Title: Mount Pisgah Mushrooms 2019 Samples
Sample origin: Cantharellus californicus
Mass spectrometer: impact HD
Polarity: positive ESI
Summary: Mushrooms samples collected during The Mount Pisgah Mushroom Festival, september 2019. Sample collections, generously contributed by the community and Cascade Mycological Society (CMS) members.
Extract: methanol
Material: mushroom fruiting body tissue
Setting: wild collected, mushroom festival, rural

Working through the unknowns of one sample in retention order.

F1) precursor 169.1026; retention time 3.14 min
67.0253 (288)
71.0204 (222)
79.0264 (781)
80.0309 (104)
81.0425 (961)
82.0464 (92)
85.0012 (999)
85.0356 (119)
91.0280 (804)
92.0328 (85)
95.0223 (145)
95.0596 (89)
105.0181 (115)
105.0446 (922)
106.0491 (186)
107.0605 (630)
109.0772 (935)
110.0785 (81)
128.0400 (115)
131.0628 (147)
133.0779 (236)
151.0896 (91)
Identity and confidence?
Unknown.

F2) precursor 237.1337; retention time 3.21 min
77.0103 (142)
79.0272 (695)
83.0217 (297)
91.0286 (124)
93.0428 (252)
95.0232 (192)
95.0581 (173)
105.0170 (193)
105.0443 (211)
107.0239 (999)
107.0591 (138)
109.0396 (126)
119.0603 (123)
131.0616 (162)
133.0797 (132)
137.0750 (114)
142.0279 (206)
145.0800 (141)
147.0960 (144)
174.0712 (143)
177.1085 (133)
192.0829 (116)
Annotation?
Small ions: 119.0603 C7H7N2+, 109.0396 C5H5N2O+, 105.0443 C6H5N2+, 95.0232 C4H3N2O+, 91.0286 C5H3N2+.

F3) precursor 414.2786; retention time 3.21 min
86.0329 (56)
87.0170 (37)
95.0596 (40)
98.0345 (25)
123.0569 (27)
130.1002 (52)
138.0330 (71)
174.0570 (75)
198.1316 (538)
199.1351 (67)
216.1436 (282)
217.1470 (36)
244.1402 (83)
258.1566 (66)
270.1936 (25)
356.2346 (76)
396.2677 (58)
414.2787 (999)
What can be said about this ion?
Losses from the precursor: H2O to 396.2677. Small ions: 95.0596 C5H7N2+.

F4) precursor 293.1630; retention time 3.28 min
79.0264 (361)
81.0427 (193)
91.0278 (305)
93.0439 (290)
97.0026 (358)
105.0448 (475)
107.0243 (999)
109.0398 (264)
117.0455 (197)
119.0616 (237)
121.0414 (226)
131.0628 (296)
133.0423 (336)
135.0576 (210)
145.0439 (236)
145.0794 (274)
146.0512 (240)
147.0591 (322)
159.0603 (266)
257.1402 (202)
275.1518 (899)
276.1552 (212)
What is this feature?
Losses from the precursor: H2O to 275.1518, 2 H2O to 257.1402. Small ions: 109.0398 C5H5N2O+, 105.0448 C6H5N2+, 93.0439 C5H5N2+. Tentative formulas, best first: C13H26ClN2O3+ 0.20.

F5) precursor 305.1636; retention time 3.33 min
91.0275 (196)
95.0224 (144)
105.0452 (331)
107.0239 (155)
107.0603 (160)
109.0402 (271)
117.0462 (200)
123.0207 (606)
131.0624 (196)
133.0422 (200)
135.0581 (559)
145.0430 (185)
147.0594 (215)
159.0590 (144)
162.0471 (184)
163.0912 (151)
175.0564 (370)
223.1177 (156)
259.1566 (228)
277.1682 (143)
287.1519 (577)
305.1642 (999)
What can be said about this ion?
Losses from the precursor: H2O to 287.1519, CO to 277.1682, CH2O2 to 259.1566. Small ions: 107.0603 C6H7N2+, 105.0452 C6H5N2+.

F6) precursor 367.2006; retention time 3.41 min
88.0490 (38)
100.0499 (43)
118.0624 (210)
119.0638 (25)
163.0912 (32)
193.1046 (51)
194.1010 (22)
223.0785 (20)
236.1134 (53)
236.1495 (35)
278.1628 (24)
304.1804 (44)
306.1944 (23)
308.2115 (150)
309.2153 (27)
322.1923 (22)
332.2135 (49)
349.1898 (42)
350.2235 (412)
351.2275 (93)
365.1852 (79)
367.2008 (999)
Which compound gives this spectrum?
Ion formula probably C22H27N2O3+. This scan alone may not settle the call.

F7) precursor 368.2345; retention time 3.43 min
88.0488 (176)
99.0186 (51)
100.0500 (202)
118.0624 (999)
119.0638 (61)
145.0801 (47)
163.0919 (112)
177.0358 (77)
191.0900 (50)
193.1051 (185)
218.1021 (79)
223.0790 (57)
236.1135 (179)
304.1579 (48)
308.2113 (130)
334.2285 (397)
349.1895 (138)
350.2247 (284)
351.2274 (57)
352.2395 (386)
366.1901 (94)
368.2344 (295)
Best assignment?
Losses from the precursor: C2H4O2 to 308.2113. Small ions: 100.0500 C3H6N3O+, 99.0186 C3H3N2O2+. Tentative formulas, best first: C20H35NO3P+ 0.11.

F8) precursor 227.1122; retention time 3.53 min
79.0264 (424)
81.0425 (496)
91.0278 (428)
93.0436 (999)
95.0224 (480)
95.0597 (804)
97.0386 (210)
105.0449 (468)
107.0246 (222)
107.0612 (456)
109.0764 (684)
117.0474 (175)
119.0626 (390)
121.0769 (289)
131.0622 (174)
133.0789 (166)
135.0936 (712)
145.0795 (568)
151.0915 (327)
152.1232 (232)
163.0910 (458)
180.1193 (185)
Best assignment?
Small ions: 105.0449 C6H5N2+, 95.0597 C5H7N2+.

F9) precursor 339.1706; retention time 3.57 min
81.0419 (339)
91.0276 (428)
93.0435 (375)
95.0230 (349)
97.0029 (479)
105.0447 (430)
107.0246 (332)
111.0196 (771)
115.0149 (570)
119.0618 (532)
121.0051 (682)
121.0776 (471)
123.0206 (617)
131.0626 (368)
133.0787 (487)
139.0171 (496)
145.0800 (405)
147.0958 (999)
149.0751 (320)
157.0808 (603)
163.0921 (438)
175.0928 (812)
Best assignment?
Ion formula probably C20H23N2O3+. Much of the strong signal is not assigned to this ion.

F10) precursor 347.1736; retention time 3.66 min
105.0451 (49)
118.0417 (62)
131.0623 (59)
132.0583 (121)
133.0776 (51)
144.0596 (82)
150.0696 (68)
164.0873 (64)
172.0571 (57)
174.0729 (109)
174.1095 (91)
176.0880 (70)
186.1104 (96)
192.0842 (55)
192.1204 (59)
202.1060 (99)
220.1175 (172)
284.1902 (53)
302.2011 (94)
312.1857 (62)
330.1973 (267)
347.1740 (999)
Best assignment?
Small ions: 105.0451 C6H5N2+.

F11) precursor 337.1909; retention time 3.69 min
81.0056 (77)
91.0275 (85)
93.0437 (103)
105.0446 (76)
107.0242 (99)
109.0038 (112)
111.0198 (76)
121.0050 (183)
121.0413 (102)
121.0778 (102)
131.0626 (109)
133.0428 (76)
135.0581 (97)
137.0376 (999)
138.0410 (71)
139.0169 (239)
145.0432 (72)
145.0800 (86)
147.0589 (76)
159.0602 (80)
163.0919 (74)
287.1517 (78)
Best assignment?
Small ions: 105.0446 C6H5N2+.

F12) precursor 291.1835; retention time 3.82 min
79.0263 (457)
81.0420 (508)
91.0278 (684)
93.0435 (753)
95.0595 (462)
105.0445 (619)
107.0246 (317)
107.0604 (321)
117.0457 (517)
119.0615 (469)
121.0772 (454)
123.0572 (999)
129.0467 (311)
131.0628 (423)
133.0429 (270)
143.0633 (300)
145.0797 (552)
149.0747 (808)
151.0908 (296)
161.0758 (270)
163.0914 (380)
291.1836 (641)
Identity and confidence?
Small ions: 107.0604 C6H7N2+, 105.0445 C6H5N2+, 95.0595 C5H7N2+.

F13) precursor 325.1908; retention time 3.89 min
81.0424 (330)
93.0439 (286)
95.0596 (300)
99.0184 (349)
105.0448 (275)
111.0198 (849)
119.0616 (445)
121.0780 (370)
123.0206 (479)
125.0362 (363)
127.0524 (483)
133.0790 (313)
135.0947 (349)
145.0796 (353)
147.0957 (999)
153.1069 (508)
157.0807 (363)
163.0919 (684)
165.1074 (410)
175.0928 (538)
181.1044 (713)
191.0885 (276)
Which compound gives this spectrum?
Small ions: 105.0448 C6H5N2+, 99.0184 C3H3N2O2+, 95.0596 C5H7N2+, 93.0439 C5H5N2+.

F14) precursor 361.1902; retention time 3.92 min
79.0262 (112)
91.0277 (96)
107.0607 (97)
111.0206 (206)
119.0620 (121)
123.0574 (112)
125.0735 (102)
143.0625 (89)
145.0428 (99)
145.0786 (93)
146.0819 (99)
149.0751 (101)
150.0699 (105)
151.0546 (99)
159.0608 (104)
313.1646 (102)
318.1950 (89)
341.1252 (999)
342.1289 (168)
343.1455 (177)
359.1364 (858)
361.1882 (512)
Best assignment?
Small ions: 146.0819 C6H12NO3+, 107.0607 C6H7N2+.

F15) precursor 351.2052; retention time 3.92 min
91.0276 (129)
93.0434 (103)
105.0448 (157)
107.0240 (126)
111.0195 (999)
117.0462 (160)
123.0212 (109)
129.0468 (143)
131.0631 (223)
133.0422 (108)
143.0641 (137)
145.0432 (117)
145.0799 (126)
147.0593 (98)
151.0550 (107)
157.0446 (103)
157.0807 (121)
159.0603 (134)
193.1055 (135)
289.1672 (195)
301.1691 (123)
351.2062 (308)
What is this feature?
Small ions: 151.0550 C12H7+, 105.0448 C6H5N2+.

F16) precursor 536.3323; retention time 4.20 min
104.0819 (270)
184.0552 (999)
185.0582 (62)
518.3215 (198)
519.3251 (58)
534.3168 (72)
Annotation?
Losses from the precursor: H2O to 518.3215. Small ions: 104.0819 C3H10N3O+.

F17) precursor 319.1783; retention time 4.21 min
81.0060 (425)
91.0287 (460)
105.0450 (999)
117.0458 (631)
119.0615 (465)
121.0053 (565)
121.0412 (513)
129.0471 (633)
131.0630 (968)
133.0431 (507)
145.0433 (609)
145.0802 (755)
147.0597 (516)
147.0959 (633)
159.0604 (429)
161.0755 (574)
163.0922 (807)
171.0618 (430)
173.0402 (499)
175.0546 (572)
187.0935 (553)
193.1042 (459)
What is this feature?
Small ions: 105.0450 C6H5N2+, 91.0287 C5H3N2+.

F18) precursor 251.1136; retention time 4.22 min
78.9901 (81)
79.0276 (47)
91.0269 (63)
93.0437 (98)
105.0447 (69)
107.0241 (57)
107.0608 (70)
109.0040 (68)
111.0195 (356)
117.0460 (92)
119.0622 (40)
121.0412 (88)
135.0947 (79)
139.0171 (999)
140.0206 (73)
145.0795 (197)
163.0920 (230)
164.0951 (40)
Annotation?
Small ions: 107.0608 C6H7N2+, 105.0447 C6H5N2+.

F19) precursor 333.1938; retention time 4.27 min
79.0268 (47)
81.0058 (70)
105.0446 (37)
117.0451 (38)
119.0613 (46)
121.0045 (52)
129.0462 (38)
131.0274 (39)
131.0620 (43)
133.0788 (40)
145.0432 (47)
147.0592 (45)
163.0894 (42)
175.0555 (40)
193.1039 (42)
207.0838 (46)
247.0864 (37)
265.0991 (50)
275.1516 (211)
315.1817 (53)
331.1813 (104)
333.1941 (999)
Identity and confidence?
Losses from the precursor: H2O to 315.1817. Small ions: 117.0451 C7H5N2+, 105.0446 C6H5N2+.

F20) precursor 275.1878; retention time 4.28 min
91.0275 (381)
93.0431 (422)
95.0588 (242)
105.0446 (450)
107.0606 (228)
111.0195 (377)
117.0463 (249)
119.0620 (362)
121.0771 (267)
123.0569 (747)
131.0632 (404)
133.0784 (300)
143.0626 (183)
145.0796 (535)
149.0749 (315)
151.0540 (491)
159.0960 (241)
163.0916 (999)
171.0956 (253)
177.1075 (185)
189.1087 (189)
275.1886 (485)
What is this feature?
Small ions: 107.0606 C6H7N2+, 105.0446 C6H5N2+.

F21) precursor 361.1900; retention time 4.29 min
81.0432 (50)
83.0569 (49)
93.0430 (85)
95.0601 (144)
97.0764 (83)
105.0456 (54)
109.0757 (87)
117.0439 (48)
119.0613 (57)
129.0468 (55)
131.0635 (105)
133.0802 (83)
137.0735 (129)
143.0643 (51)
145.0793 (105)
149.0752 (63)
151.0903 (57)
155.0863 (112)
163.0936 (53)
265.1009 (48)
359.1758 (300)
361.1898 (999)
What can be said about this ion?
Ion formula probably C21H26N2NaO2+. This ion alone may not settle the call.

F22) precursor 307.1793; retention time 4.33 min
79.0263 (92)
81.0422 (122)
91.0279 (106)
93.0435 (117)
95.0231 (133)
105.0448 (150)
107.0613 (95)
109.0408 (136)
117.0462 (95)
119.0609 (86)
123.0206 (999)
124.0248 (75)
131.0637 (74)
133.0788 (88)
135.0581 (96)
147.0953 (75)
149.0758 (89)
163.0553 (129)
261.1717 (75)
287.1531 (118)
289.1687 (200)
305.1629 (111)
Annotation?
Losses from the precursor: H2O to 289.1687. Small ions: 105.0448 C6H5N2+.
